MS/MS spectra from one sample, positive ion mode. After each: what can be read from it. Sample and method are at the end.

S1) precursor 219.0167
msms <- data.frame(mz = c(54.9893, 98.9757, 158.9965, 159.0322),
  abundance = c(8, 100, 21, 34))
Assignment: Reads as metal adduct ion. (p = 0.66). Retention 6 s.

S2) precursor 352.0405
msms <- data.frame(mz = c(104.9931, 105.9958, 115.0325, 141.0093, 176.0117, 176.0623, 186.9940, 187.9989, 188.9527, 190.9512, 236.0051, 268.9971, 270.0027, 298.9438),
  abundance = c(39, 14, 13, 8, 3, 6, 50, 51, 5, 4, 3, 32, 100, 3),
  label = c(NA, NA, "C4H7N2S+ (*Nc1ncc(C)s1)", NA, NA, NA, "C6H5NO4S+•", NA, NA, NA, NA, NA, "C11H10O4S2+•", NA))
Assignment: Likely Meloxicam, Cc1cnc(NC(=O)C2=C(O)c3ccccc3S(=O)(=O)N2C)s1 (C14H13N3O4S2, [M+H]+). Likely class: Benzothiazines. (p = 0.85). Retention 21 s.
Structure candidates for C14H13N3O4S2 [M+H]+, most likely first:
  Meloxicam, Cc1cnc(NC(=O)C2=C(O)c3ccccc3S(=O)(=O)N2C)s1 85%
  not listed 15%

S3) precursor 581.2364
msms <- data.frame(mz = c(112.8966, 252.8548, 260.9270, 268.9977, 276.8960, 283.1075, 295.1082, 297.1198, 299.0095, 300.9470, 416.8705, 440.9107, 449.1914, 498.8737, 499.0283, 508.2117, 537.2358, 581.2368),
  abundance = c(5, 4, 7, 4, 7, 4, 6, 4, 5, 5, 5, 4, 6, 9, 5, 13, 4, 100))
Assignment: Tentative composition C33H33N4O6+. The call may need more than this one scan. Retention 21 s.

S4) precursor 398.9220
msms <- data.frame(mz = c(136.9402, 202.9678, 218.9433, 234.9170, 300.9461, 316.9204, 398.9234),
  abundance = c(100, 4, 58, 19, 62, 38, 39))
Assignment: Reads as inorganic or metal-containing ion. (p = 0.80). Retention 23 s.

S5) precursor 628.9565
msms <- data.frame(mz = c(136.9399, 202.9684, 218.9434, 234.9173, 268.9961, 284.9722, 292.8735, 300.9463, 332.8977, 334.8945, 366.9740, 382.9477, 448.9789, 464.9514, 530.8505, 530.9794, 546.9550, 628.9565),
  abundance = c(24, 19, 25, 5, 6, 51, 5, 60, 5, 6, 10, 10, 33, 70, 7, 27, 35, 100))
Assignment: Reads as inorganic or metal-containing ion. (p = 0.80). Retention 24 s.

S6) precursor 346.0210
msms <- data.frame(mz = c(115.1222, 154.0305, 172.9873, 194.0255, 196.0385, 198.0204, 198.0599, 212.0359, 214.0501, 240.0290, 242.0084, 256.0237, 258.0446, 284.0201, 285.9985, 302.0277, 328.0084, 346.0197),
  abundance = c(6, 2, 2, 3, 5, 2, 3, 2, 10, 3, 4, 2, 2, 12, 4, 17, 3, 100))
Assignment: Reads as metal adduct ion. (p = 0.65). Retention 26 s.

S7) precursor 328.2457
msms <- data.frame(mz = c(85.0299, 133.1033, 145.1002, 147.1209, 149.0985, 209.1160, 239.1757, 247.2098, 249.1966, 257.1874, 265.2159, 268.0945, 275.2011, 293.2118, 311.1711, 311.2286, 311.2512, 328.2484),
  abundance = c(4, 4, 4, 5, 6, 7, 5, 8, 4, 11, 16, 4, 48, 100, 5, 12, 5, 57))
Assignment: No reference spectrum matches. Formula candidates: C18H34NO4+ (41% of fragment height). Retention 31 s.

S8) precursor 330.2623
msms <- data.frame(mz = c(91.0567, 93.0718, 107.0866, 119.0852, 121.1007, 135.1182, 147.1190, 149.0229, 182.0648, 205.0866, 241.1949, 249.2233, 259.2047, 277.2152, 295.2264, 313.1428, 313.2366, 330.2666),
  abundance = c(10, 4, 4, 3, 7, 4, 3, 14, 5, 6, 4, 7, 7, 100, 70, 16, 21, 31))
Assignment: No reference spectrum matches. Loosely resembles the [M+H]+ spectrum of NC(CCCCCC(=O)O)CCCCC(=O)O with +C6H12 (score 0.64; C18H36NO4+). Formula candidates: C18H36NO4+ (66% of fragment height). Under C18H36NO4+: fragment formulas: 313.2366 C18H33O4+, 295.2264 C18H31O3+, 277.2152 C18H29O2+, 259.2047 C18H27O+, 249.2233 C17H29O+, 241.1949 C18H25+, 121.1007 C9H13+. Precursor loses NH3 to 313.2366, H2O + NH3 to 295.2264. Retention 31 s.

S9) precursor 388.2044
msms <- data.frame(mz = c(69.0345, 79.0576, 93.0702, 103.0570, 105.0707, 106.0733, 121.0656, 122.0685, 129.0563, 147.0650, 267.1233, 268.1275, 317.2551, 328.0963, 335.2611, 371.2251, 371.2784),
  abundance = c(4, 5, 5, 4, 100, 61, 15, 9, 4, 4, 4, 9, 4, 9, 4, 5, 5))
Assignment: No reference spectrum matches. No confident formula. Fragments with one fitting formula: 121.0656 C8H9O+, 105.0707 C8H9+, 93.0702 C7H9+. Retention 31 s.

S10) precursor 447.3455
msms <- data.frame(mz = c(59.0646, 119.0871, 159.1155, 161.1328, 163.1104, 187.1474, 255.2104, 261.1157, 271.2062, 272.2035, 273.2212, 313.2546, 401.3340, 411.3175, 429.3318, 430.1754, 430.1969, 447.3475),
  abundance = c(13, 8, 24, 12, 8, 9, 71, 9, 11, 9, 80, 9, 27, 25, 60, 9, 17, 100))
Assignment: Composition C28H47O4+; not identified further. Retention 39 s.

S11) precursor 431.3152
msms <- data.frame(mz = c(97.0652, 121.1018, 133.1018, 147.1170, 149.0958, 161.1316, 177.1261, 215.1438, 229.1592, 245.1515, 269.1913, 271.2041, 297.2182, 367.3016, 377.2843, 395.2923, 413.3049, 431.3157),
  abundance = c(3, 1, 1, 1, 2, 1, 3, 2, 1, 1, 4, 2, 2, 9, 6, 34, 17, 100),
  label = c("C6H9O+", NA, NA, NA, "C10H13O+", NA, NA, "C15H19O+", NA, NA, "C19H25O+", NA, NA, "C26H39O+ (CH2O2 + H2O lost)", "C27H37O+ (3 H2O lost)", NA, "C27H41O3+ (H2O lost)", "C27H43O4+ (precursor)"))
Assignment: Likely CC(CCCC(C)C1CCC2C3C(O)CC4=CC(=O)CCC4(C)C3CCC12C)C(=O)O (C27H42O4, [M+H]+). Likely class: Steroids and steroid derivatives. (p = 0.84). Retention 42 s.
Structure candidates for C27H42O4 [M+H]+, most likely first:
  CC(CCCC(C)C1CCC2C3C(O)CC4=CC(=O)CCC4(C)C3CCC12C)C(=O)O 84%
  CC(CCCC(C)C1C(O)CC2C3CC=C4CC(=O)CCC4(C)C3CCC21C)C(=O)O 3%
  not listed 13%

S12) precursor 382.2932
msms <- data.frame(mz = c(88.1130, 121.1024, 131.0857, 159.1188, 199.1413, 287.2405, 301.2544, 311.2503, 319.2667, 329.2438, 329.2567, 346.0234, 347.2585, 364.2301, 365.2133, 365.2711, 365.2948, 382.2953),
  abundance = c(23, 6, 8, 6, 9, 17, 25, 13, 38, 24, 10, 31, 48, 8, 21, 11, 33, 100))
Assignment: Tentative composition C22H40NO4+. Retention 50 s.

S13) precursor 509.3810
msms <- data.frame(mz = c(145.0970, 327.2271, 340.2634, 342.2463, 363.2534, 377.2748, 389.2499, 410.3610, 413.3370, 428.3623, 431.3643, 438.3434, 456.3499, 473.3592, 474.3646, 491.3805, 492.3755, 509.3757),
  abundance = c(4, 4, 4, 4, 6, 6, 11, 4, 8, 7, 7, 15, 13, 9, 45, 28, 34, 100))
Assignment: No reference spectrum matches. No confident formula. Precursor loses 2 H2O to 473.3592. Fragments with one fitting formula: 145.0970 C6H13N2O2+. Retention 50 s.

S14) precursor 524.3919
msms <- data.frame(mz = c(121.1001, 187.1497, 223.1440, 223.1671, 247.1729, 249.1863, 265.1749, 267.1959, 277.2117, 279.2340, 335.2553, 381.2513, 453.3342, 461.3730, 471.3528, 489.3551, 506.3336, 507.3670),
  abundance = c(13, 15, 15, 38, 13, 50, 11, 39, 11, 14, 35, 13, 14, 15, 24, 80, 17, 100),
  label = c(NA, NA, NA, "C12H24NaO2+", NA, "C16H25O2+", NA, "C16H27O3+", NA, "C18H31O2+", "C19H36NaO3+", NA, NA, NA, NA, NA, NA, "C28H52NaO6+ (NH3 lost)"))
Assignment: Tentative composition C28H55NNaO6+. Another ion of the same compound would help confirm this. (p = 0.74). Retention 51 s.

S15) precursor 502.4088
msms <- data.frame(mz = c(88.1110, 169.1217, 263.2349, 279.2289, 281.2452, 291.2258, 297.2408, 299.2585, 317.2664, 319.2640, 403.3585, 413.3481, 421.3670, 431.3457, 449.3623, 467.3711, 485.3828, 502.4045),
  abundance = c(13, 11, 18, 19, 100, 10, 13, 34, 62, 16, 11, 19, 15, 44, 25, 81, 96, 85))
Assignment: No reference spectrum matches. No confident formula. Precursor loses NH3 to 485.3828, H2O + NH3 to 467.3711. Retention 53 s.

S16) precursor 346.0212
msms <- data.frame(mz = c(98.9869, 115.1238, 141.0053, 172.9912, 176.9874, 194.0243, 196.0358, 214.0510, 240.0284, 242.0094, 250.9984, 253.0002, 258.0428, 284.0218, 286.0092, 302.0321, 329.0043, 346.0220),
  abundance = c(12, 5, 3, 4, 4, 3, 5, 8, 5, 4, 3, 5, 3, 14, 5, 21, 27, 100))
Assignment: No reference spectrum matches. No confident formula. Precursor loses CO2 to 302.0321. Fragments with one fitting formula: 115.1238 C6H15N2+. Retention 54 s.

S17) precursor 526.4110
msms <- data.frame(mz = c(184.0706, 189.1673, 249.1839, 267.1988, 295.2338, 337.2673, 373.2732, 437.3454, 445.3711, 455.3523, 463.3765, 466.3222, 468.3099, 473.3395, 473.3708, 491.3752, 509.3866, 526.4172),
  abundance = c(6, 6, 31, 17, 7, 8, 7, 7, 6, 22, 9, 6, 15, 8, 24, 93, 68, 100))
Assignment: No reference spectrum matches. Formula candidates: C30H56NO6+ (60% of fragment height). If right, neutral C30H52O6, [M+NH4]+. Under C30H56NO6+: fragments: 509.3866 C30H53O6+, 491.3752 C30H51O5+, 463.3765 C29H51O4+, 455.3523 C30H47O3+, 445.3711 C29H49O3+, 249.1839 C16H25O2+. Precursor loses NH3 to 509.3866, H2O + NH3 to 491.3752. Retention 55 s.

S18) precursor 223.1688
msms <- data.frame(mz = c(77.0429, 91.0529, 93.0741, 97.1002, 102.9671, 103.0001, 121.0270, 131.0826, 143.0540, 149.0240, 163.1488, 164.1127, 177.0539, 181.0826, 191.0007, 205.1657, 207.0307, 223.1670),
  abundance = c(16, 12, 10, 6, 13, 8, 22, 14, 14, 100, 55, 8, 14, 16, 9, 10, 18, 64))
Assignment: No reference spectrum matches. No confident formula. Precursor loses C2H4O2 to 163.1488. Fragments with one fitting formula: 163.1488 C12H19+. Retention 56 s.

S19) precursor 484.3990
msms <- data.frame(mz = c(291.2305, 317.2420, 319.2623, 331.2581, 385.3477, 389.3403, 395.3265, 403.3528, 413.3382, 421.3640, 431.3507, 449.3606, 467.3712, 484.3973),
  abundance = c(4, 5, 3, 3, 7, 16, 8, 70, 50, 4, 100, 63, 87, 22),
  label = c(NA, NA, NA, NA, "C27H45O+ (CH9NO4 lost)", "C26H45O2+ (C2H9NO3 lost)", NA, NA, NA, NA, "C28H47O3+ (2 H2O + NH3 lost)", "C28H49O4+ (H2O + NH3 lost)", "C28H51O5+ (NH3 lost)", "C28H54NO5+ (precursor)"))
Assignment: Tentative composition C28H54NO5+. (p = 0.69). Retention 57 s.

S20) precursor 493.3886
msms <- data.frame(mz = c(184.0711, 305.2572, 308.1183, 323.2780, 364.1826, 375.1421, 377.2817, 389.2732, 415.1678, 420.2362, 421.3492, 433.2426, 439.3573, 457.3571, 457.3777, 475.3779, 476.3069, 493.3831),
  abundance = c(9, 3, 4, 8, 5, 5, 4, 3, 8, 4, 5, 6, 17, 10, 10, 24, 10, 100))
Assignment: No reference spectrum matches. No confident formula. Precursor loses H2O to 475.3779, 3 H2O to 439.3573. Retention 63 s.

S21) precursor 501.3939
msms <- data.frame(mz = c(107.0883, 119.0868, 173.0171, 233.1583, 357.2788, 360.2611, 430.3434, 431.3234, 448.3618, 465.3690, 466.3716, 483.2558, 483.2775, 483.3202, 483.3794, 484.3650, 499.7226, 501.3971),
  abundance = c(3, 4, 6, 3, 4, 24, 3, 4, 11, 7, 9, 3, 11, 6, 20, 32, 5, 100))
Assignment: Tentative composition C32H53O4+. Retention 63 s.

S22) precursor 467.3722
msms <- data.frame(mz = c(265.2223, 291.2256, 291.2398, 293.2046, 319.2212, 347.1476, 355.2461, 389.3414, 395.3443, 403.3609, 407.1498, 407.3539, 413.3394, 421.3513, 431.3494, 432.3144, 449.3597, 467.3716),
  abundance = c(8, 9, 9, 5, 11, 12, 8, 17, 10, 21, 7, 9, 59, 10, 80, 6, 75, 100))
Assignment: Tentative composition C28H51O5+. The call may need more than this one scan. Retention 65 s.

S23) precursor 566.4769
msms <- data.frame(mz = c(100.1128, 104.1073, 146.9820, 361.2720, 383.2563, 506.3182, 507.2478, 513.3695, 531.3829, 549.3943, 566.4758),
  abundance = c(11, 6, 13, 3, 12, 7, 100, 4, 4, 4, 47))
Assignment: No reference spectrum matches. No confident formula. Fragments with one fitting formula: 104.1073 C5H14NO+, 100.1128 C6H14N+. Retention 66 s.

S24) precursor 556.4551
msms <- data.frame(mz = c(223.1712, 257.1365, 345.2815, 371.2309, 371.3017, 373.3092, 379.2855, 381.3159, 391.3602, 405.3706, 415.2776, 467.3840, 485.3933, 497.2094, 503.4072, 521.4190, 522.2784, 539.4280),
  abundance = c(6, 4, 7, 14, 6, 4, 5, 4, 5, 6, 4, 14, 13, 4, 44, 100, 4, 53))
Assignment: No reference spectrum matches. No confident formula. Precursor loses NH3 to 539.4280, H2O + NH3 to 521.4190. Retention 70 s.

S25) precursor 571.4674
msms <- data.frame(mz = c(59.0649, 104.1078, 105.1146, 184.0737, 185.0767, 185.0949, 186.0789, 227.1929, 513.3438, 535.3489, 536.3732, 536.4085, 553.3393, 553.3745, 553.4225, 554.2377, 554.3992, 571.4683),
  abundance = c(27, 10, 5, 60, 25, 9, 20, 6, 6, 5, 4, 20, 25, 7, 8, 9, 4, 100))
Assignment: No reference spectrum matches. No confident formula. Fragments with one fitting formula: 105.1146 C3H13N4+, 104.1078 C5H14NO+. Often a marker: 104.1078 (choline); isomers are possible. Retention 71 s.

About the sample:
This injection: run type: pooled QC
Title: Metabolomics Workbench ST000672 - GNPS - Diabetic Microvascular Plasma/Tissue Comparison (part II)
